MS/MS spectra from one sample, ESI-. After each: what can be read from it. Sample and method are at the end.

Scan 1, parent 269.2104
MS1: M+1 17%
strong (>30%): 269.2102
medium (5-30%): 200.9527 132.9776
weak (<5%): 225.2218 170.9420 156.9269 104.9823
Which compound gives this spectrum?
The ion is C16H29O3-. This scan alone may not settle the call. Elutes at 11.1 min. Collision energy 25.

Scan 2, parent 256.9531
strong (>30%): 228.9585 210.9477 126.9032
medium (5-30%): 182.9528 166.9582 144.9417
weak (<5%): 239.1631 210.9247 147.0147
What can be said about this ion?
Reads as inorganic or metal-containing ion. Estimated probability 0.80. The spectrum may be mixed. Elutes at 11.1 min. Collision energy 25.

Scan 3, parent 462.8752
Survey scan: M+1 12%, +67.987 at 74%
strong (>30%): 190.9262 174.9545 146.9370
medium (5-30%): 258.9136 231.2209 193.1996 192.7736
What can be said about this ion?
Reads as inorganic or metal-containing ion. Estimated probability 0.80. Elutes at 11.1 min. Collision energy 25.

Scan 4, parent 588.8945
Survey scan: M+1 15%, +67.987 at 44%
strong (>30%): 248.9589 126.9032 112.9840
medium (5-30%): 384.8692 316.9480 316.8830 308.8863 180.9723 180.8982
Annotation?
Reads as inorganic or metal-containing ion. Estimated probability 0.80. Elutes at 11.2 min. Collision energy 25.

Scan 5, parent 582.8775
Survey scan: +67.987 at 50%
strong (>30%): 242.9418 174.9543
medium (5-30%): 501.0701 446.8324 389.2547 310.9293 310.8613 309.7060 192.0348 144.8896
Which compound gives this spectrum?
Reads as inorganic or metal-containing ion. Estimated probability 0.80. Elutes at 11.2 min. Collision energy 25.

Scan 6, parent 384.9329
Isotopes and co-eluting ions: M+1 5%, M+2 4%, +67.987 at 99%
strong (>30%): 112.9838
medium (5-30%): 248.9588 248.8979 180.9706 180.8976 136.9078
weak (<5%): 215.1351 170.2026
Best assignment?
Reads as inorganic or metal-containing ion. Estimated probability 0.80. Elutes at 11.2 min. Collision energy 25.

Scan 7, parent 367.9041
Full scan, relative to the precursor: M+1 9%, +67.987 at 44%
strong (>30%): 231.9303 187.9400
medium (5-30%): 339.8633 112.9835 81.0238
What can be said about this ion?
Reads as inorganic or metal-containing ion. Estimated probability 0.80. Elutes at 11.2 min. Collision energy 25.

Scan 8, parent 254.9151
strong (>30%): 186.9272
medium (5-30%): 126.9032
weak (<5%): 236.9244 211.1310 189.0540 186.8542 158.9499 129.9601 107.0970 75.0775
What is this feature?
Reads as inorganic or metal-containing ion. Estimated probability 0.80. The spectrum may be mixed. Elutes at 11.2 min. Collision energy 25.

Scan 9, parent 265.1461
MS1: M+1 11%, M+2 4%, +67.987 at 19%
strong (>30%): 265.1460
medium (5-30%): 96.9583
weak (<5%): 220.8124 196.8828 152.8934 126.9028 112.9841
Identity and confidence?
Reads as inorganic or metal-containing ion. Estimated probability 0.80. Elutes at 11.2 min. Collision energy 25.

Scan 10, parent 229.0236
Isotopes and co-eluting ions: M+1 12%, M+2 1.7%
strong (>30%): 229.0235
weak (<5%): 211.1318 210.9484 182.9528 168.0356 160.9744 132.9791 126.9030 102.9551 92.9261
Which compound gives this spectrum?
Reads as inorganic or metal-containing ion. Estimated probability 0.80. Elutes at 11.2 min. Collision energy 25.

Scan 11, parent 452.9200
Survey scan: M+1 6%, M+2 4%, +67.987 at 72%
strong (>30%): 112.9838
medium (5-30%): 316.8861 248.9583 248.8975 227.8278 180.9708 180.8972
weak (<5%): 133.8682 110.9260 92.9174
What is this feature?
Reads as inorganic or metal-containing ion. Estimated probability 0.80. Elutes at 11.2 min. Collision energy 25.

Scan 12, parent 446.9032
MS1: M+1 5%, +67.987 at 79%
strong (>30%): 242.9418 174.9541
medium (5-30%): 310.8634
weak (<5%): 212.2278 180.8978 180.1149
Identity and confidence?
Reads as inorganic or metal-containing ion. Estimated probability 0.80. Elutes at 11.2 min. Collision energy 25.

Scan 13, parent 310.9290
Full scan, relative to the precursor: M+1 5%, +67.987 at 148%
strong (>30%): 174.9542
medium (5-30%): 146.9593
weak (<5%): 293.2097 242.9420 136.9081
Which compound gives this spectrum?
Reads as inorganic or metal-containing ion. Estimated probability 0.80. Elutes at 11.2 min. Collision energy 25.

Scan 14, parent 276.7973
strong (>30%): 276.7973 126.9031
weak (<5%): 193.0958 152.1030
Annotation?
Reads as inorganic or metal-containing ion. This scan alone may not settle the call. Estimated probability 0.78. Elutes at 11.2 min. Collision energy 25.

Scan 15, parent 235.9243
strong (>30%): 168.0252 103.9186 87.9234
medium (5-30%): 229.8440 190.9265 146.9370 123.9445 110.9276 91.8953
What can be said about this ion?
Reads as inorganic or metal-containing ion. Estimated probability 0.80. Elutes at 11.2 min. Collision energy 25.

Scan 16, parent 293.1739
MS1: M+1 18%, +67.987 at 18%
strong (>30%): 293.1754 [precursor] 236.1034 [C13H16O4-•] 221.1527 [C14H21O2-]
medium (5-30%): 224.1680 220.1448 [C14H20O2-•] 179.1952 171.1629 157.0100 126.9032 89.0226
Identity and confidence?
Ion C17H25O4-, likely [M-H]- of C17H26O4; structure open. This scan alone may not settle the call. Estimated probability 0.91. Elutes at 11.2 min. Collision energy 25.

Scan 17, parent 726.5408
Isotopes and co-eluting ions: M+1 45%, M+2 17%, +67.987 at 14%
strong (>30%): 281.2464 [C18H33O2-]
medium (5-30%): 726.5380 [precursor] 337.1738 307.2603 281.2798
weak (<5%): 504.9982 120.0457
Annotation?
Ion C41H77NO7P-, likely [M-H]- of C41H78NO7P; structure open. Estimated probability 0.81. Elutes at 11.2 min. Collision energy 25.

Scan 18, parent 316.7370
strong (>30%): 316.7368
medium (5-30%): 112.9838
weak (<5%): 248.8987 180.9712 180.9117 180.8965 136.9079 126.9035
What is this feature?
Reads as inorganic or metal-containing ion. Estimated probability 0.80. The spectrum may be mixed. Elutes at 11.2 min. Collision energy 25.

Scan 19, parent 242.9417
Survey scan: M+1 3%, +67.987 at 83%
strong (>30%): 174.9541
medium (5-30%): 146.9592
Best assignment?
Reads as inorganic or metal-containing ion. This scan alone may not settle the call. Estimated probability 0.78. Elutes at 11.2 min. Collision energy 25.

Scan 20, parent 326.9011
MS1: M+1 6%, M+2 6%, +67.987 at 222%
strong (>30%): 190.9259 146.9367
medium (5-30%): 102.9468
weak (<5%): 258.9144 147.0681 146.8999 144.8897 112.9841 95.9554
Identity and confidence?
Reads as inorganic or metal-containing ion. Estimated probability 0.80. Elutes at 11.2 min. Collision energy 25.

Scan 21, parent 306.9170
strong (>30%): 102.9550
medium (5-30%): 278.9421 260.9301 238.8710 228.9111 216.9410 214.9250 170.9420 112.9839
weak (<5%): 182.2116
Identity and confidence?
Reads as inorganic or metal-containing ion. Estimated probability 0.80. The spectrum may be mixed. Elutes at 11.2 min. Collision energy 25.

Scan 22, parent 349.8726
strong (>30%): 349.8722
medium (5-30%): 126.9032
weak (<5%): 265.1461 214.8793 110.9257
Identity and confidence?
Reads as inorganic or metal-containing ion. Estimated probability 0.80. Elutes at 11.2 min. Collision energy 25.

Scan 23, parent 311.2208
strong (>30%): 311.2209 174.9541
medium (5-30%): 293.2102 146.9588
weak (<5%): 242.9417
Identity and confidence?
Best ion formula, uncertain: C18H31O4-. Much of the strong signal is not assigned to this ion. The spectrum may be mixed. Elutes at 11.2 min. Collision energy 25.

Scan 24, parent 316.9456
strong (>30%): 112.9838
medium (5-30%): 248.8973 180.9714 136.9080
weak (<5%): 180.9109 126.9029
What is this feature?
Reads as inorganic or metal-containing ion. Estimated probability 0.80. The spectrum may be mixed. Elutes at 11.2 min. Collision energy 25.

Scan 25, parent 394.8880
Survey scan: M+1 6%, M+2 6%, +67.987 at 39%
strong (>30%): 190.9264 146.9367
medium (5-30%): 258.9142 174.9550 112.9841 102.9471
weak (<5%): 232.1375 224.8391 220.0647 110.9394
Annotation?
Reads as inorganic or metal-containing ion. Estimated probability 0.80. Elutes at 11.2 min. Collision energy 25.

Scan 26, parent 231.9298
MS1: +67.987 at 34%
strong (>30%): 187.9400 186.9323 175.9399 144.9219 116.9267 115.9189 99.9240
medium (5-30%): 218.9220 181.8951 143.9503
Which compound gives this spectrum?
Reads as inorganic or metal-containing ion. Estimated probability 0.80. Elutes at 11.2 min. Collision energy 25.

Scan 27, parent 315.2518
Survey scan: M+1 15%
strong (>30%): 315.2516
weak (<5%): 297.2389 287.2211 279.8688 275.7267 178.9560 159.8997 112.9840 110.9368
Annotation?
Best ion formula, uncertain: C18H35O4-. This scan alone may not settle the call. Elutes at 11.3 min. Collision energy 25.

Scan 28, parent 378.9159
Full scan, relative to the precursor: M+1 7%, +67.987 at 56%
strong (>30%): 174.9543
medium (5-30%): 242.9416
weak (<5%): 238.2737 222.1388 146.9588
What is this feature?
Reads as inorganic or metal-containing ion. Estimated probability 0.80. Elutes at 11.3 min. Collision energy 25.

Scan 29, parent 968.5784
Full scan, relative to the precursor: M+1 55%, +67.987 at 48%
strong (>30%): 112.9838
medium (5-30%): 180.9713 [CH4F2O6P-]
weak (<5%): 321.6562 230.1633
Which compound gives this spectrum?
Best ion formula, uncertain: C49H86F3NO12P-. Another ion of the same compound would help confirm this. Estimated probability 0.83. Elutes at 11.3 min. Collision energy 25.

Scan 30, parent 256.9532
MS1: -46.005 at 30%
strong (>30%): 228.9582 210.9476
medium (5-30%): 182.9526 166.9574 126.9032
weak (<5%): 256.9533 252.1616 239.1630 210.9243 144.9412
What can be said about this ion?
Reads as inorganic or metal-containing ion. Estimated probability 0.80. Elutes at 11.3 min. Collision energy 25.

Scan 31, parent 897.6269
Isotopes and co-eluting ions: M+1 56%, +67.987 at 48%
strong (>30%): 112.9839 [C2H2NaO4-]
medium (5-30%): 846.4545 769.6212 645.6621 [C43H85N2O-]
Which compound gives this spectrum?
Best ion formula, uncertain: C47H91N2NaO10P-. Another ion of the same compound would help confirm this. Estimated probability 0.56. Elutes at 11.3 min. Collision energy 25.

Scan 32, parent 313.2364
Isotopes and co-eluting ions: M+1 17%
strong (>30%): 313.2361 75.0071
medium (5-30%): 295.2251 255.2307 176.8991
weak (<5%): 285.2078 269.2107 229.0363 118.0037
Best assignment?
Best ion formula, uncertain: C18H33O4-. Elutes at 11.3 min. Collision energy 25.

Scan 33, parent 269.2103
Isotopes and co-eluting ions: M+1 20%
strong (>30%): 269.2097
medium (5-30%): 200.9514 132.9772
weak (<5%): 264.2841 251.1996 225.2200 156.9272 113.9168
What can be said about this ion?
The ion is C16H29O3-. This scan alone may not settle the call. Elutes at 11.3 min. Collision energy 25.

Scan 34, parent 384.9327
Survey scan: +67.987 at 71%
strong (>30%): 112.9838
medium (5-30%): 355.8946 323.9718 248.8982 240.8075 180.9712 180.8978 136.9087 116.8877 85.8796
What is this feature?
Reads as inorganic or metal-containing ion. Estimated probability 0.80. Elutes at 11.3 min. Collision energy 25.

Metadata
Organism: Mus musculus
Acquired on: Thermo Q Exactive Plus Orbitrap
This injection: material: liver; genotype: LBP overexpression knock-in (LBP KI/KI); method: negative mode, reversed phase C18; time: 16 weeks; treatment: high-fat diet
Study: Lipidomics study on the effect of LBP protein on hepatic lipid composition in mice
